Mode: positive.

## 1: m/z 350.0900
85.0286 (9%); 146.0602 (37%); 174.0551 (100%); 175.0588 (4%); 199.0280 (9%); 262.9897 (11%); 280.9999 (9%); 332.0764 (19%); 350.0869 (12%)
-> Low-mass fragments fit 85.0286 C4H5O2+. Candidate ion formulas, none certain: C13H20NO8S+ (75% of fragment height). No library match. RT = 2.0 min

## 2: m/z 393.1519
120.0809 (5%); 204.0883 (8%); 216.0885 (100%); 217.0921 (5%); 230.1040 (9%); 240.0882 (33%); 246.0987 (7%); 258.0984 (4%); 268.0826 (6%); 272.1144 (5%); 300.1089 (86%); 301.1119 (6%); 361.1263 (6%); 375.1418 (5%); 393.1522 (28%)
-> Tentatively COC(=O)NC(C(=O)OC)C(O)Cc1c(C)nc2n(C)c3nc[nH]c3c(=O)n12 (C16H20N6O6, [M+H]+). Class: Carboxylic acids and derivatives. RT = 2.0 min.
Possible structures for C16H20N6O6 [M+H]+ (probability): COC(=O)NC(C(=O)OC)C(O)Cc1c(C)nc2n(C)c3nc[nH]c3c(=O)n12: 0.67 | COC(=O)NC(CC(O)c1c(C)nc2n(C)c3nc[nH]c3c(=O)n12)C(=O)OC (in silico): 0.03 | none of these: 0.30
Assigned peaks: 393.1522: precursor | 375.1418: C16H19N6O5+ loss of H2O | 361.1263: C15H17N6O5+ loss of CH4O | 300.1089: C14H14N5O3+ loss of C2H7NO3 | 230.1040: C11H12N5O+ | 216.0885: C10H10N5O+ | 204.0883: C9H10N5O+ | 120.0809: C8H10N+

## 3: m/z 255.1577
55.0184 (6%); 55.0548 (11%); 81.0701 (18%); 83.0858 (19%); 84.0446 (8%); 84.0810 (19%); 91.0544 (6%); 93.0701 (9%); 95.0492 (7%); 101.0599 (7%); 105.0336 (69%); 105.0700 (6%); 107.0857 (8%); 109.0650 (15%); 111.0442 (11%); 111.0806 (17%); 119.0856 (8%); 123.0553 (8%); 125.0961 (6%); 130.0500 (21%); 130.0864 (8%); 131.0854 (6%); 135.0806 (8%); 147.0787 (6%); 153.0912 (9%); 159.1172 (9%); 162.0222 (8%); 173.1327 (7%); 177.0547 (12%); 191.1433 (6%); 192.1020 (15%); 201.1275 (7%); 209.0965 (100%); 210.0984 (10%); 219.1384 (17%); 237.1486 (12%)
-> Losses from the precursor: H2O to 237.1486. Low-mass fragments fit 119.0856 C9H11+, 107.0857 C8H11+, 105.0700 C8H9+, 101.0599 C5H9O2+, 93.0701 C7H9+, 91.0544 C7H7+, 84.0810 C5H10N+, 83.0858 C6H11+, 81.0701 C6H9+, 55.0548 C4H7+, 55.0184 C3H3O+. Often a marker: 84.0810 (lysine or pipecolate immonium); isomers are possible. No formula scored well. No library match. RT = 1.9 min

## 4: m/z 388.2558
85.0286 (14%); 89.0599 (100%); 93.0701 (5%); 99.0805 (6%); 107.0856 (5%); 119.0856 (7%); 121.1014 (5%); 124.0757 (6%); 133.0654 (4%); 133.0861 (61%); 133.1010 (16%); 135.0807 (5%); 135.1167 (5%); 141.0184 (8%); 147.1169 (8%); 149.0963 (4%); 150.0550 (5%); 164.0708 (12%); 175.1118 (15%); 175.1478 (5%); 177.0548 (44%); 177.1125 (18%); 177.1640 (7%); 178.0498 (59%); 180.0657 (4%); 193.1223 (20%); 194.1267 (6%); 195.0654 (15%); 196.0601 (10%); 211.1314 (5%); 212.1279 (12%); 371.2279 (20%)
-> Tentatively Octaethylene glycol, OCCOCCOCCOCCOCCOCCOCCOCCO (C16H34O9, [M+NH4]+). RT = 2.0 min.
Possible structures for C16H34O9 [M+NH4]+ (probability): Octaethylene glycol, OCCOCCOCCOCCOCCOCCOCCOCCO: 0.59 | none of these: 0.41
Assigned peaks: 371.2279: C16H35O9+ loss of NH3 | 212.1279: C11H18NO3+ | 195.0654: C10H11O4+ | 193.1223: C12H17O2+ | 180.0657: C9H10NO3+ | 177.1640: C13H21+ | 177.1125: C8H17O4+ | 177.0548: C10H9O3+ | 175.1478: C13H19+ | 175.1118: C12H15O+ | 164.0708: C9H10NO2+ | 150.0550: C8H8NO2+ | 149.0963: C10H13O+ | 147.1169: C11H15+ | 141.0184: C6H5O4+ | 135.1167: C10H15+ | 135.0807: C9H11O+ | 133.1010: C10H13+ | 133.0861: C6H13O3+ | 133.0654: C9H9O+ | 121.1014: C9H13+ | 119.0856: C9H11+ | 107.0856: C8H11+ | 99.0805: C6H11O+ | 93.0701: C7H9+ | 89.0599: C4H9O2+ | 85.0286: C4H5O2+

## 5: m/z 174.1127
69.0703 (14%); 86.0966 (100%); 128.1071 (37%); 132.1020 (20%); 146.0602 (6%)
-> [M+H]+ of C8H15NO3; a weak lead is N-acetyl-l-leucine, CC(=O)NC(CC(C)C)C(=O)O or something close to it. Class: Carboxylic acids and derivatives. RT = 1.9 min.
Possible structures for C8H15NO3 [M+H]+ (probability): N-acetyl-l-leucine, CC(=O)NC(CC(C)C)C(=O)O: 0.63 | N-Acetyl-allo-isoleucine, CCC(C)C(NC(C)=O)C(=O)O: 0.06 | N-acetyl-d-norleucine, CCCCC(NC(C)=O)C(=O)O: 0.06 | none of these: 0.25
Assigned peaks: 132.1020: C6H14NO2+ loss of C2H2O | 128.1071: C7H14NO+ loss of CH2O2 | 86.0966: C5H12N+ loss of C3H4O3 | 69.0703: C5H9+

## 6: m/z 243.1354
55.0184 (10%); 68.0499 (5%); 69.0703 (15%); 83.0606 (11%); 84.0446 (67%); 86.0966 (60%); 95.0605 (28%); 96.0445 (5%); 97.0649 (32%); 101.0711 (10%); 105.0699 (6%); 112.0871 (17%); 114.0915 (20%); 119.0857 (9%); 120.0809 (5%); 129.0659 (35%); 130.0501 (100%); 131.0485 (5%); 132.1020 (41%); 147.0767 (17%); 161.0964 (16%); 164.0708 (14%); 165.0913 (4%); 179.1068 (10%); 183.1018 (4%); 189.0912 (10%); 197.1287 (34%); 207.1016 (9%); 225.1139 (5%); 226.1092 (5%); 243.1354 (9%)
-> Best ion formula, uncertain: C11H19N2O4+. This ion alone may not settle the call. RT = 1.9 min.
Assigned peaks: 243.1354: precursor | 197.1287: C10H17N2O2+ loss of CH2O2 | 183.1018: C10H15O3+ loss of CH4N2O | 165.0913: C10H13O2+ loss of CH6N2O2 | 164.0708: C9H10NO2+ loss of C2H9NO2 | 147.0767: C5H11N2O3+ loss of C6H8O | 132.1020: C6H14NO2+ | 131.0485: C9H7O+ | 130.0501: C5H8NO3+ | 129.0659: C5H9N2O2+ | 120.0809: C8H10N+ | 119.0857: C9H11+ | 114.0915: C6H12NO+ | 105.0699: C8H9+ | 101.0711: C4H9N2O+ | 97.0649: C6H9O+ | 96.0445: C5H6NO+ | 95.0605: C5H7N2+ | 86.0966: C5H12N+ | 84.0446: C4H6NO+ | 83.0606: C4H7N2+ | 69.0703: C5H9+ | 68.0499: C4H6N+ | 55.0184: C3H3O+

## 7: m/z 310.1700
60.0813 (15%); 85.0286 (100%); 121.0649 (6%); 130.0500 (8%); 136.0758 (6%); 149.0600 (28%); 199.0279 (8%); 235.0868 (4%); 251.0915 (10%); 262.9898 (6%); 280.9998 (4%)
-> Low-mass fragments fit 85.0286 C4H5O2+, 60.0813 C3H10N+. Often a marker: 85.0286 (the acylcarnitine marker); isomers are possible. Candidate ion formulas, none certain: C13H28NO5S+ (69% of fragment height). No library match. RT = 1.9 min

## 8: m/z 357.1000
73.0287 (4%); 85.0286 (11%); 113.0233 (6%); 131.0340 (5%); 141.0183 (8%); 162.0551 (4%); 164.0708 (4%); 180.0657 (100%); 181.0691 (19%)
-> Low-mass fragments fit 113.0233 C5H5O3+, 85.0286 C4H5O2+. No formula scored well. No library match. RT = 1.9 min

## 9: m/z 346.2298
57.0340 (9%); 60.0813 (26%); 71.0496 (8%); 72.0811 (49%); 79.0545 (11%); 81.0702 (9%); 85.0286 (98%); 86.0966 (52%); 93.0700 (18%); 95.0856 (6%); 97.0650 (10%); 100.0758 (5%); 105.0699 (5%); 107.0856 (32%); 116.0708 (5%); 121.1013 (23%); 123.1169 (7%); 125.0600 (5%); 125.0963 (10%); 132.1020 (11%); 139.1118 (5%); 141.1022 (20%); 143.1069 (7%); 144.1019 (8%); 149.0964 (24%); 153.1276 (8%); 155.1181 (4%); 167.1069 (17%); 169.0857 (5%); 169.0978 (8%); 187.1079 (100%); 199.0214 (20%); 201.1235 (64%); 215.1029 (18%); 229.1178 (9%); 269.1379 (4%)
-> Low-mass fragments fit 125.0963 C8H13O+, 123.1169 C9H15+, 121.1013 C9H13+, 116.0708 C5H10NO2+, 107.0856 C8H11+, 105.0699 C8H9+, 97.0650 C6H9O+, 95.0856 C7H11+, 93.0700 C7H9+, 86.0966 C5H12N+, 85.0286 C4H5O2+, 81.0702 C6H9+, 79.0545 C6H7+, 72.0811 C4H10N+, 71.0496 C4H7O+, 60.0813 C3H10N+, 57.0340 C3H5O+. Often a marker: 86.0966 (leucine or isoleucine immonium), 85.0286 (the acylcarnitine marker); isomers are possible. No formula scored well. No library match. RT = 1.9 min

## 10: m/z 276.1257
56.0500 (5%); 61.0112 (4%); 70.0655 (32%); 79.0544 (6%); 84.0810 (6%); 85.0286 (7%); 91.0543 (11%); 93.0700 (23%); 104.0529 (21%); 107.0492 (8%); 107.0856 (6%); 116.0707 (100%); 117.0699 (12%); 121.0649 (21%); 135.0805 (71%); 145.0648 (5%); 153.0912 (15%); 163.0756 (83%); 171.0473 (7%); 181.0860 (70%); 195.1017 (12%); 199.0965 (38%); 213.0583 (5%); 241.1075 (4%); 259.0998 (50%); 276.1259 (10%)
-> Best ion formula, uncertain: C12H22NO4S+. This scan alone may not settle the call. RT = 2.0 min.
Assigned peaks: 276.1259: precursor | 259.0998: C12H19O4S+ loss of NH3 | 213.0583: C10H13O3S+ loss of C2H9NO | 199.0965: C10H15O4+ loss of C2H7NS | 195.1017: C11H15O3+ loss of CH7NOS | 181.0860: C10H13O3+ loss of C2H9NOS | 171.0473: C8H11O2S+ | 163.0756: C10H11O2+ | 153.0912: C9H13O2+ | 145.0648: C10H9O+ | 135.0805: C9H11O+ | 121.0649: C8H9O+ | 117.0699: C9H9+ | 107.0856: C8H11+ | 107.0492: C7H7O+ | 93.0700: C7H9+ | 91.0543: C7H7+ | 85.0286: C4H5O2+ | 79.0544: C6H7+ | 61.0112: C2H5S+

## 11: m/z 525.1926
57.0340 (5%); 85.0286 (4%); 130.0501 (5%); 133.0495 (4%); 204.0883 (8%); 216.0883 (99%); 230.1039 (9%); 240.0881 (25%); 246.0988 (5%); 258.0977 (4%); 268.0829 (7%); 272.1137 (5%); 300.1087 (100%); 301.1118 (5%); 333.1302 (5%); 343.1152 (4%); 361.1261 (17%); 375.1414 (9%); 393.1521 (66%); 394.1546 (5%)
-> Tentatively COC(=O)NC(C(=O)OC)C(O)Cc1c(C)nc2n(C)c3c(ncn3C3OC(CO)C(O)C3O)c(=O)n12 (C21H28N6O10, [M+H]+). Class: Purine nucleosides. RT = 2.0 min.
Possible structures for C21H28N6O10 [M+H]+ (probability): COC(=O)NC(C(=O)OC)C(O)Cc1c(C)nc2n(C)c3c(ncn3C3OC(CO)C(O)C3O)c(=O)n12: 0.59 | none of these: 0.41
Assigned peaks: 393.1521: C16H21N6O6+ | 216.0883: C10H10N5O+ | 204.0883: C9H10N5O+ | 133.0495: C5H9O4+ | 130.0501: C5H8NO3+ | 85.0286: C4H5O2+ | 57.0340: C3H5O+

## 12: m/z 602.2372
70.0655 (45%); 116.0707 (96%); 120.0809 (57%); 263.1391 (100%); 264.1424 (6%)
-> Best ion formula, uncertain: C29H36N3O11+. RT = 2.0 min.
Assigned peaks: 263.1391: C14H19N2O3+ | 120.0809: C8H10N+ | 116.0707: C5H10NO2+ | 70.0655: C4H8N+

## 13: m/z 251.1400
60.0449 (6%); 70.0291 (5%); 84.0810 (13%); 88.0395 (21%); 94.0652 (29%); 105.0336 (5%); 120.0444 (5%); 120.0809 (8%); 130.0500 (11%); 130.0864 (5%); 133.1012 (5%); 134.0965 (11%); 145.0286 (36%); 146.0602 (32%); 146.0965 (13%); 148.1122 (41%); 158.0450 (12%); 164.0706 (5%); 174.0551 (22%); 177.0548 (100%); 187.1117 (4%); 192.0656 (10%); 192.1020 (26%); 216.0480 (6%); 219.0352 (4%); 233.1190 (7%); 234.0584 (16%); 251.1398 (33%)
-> Best ion formula, uncertain: C13H19N2O3+. RT = 2.0 min.
Assigned peaks: 251.1398: precursor | 192.1020: C11H14NO2+ loss of C2H5NO | 192.0656: C10H10NO3+ loss of C3H9N | 177.0548: C10H9O3+ loss of C3H10N2 | 174.0551: C10H8NO2+ loss of C3H11NO | 164.0706: C9H10NO2+ loss of C4H9NO | 148.1122: C10H14N+ | 146.0965: C10H12N+ | 146.0602: C9H8NO+ | 134.0965: C9H12N+ | 133.1012: C10H13+ | 130.0864: C6H12NO2+ | 130.0500: C5H8NO3+ | 120.0809: C8H10N+ | 120.0444: C7H6NO+ | 105.0336: C7H5O+ | 94.0652: C6H8N+ | 88.0395: C3H6NO2+ | 84.0810: C5H10N+ | 70.0291: C3H4NO+ | 60.0449: C2H6NO+

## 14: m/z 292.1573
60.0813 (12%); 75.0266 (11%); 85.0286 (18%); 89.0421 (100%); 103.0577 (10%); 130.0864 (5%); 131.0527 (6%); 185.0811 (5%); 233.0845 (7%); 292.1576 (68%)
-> Best ion formula, uncertain: C13H26NO4S+. This scan alone may not settle the call. RT = 2.0 min.
Assigned peaks: 292.1576: precursor | 233.0845: C10H17O4S+ loss of C3H9N | 185.0811: C9H13O4+ | 131.0527: C6H11OS+ | 130.0864: C6H12NO2+ | 103.0577: C5H11S+ | 89.0421: C4H9S+ | 85.0286: C4H5O2+ | 75.0266: C3H7S+ | 60.0813: C3H10N+

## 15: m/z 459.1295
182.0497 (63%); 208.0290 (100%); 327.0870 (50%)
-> Likely CSc1nc(NC(=O)NC(C(=O)O)C(C)O)c2ncn(C3OC(CO)C(O)C3O)c2n1 (C16H22N6O8S, [M+H]+). Class: Purine nucleosides. RT = 2.0 min.
Possible structures for C16H22N6O8S [M+H]+ (probability): CSc1nc(NC(=O)NC(C(=O)O)C(C)O)c2ncn(C3OC(CO)C(O)C3O)c2n1: 0.74 | none of these: 0.26
Assigned peaks: 327.0870: C11H15N6O4S+ (piece *n1cnc2c(NC(=O)NC(C(=O)O)C(C)O)nc(SC)nc21) | 208.0290: C7H6N5OS+ | 182.0497: C6H8N5S+

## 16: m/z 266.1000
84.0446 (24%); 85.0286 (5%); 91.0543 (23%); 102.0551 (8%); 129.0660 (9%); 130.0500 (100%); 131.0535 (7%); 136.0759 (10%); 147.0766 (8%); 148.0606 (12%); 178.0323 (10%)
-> Likely formula C13H15NO5 ([M+H]+, ion C13H16NO5+). RT = 2.0 min.
Assigned peaks: 148.0606: C5H10NO4+ | 136.0759: C8H10NO+ | 130.0500: C5H8NO3+ | 102.0551: C4H8NO2+ | 91.0543: C7H7+ | 85.0286: C4H5O2+ | 84.0446: C4H6NO+

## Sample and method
Organism or sample type: Homo sapiens
Instrument: Q Exactive
Preparation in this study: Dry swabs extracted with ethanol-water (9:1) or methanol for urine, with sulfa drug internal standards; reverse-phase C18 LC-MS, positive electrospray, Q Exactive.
Clinical group: healthy
Material: urine
Method: C18 positive ESI, Q Exactive
Extract: methanol
Data set: Amerindians UrbanizationGradient
Repository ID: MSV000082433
